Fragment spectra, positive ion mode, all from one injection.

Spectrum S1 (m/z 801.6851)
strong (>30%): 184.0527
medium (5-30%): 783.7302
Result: Tentative composition C46H94N2O6P+. Retention time: 24.1 min.

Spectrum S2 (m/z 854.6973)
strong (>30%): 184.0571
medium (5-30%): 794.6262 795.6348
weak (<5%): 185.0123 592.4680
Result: Tentative composition C50H97NO7P+. A better scan would help confirm this. Retention time: 24.1 min.

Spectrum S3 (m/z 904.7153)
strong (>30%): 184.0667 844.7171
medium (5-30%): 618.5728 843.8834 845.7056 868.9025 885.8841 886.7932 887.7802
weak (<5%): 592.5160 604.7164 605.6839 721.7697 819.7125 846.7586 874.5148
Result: Tentative composition C54H99NO7P+. A better scan would help confirm this. Retention time: 24.1 min.

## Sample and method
Source: Homo sapiens
Instrument: LTQ Velos ETD
Clinical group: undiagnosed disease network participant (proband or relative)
Material: blood plasma
Method: LC-MS/MS lipidomics positive mode
Project: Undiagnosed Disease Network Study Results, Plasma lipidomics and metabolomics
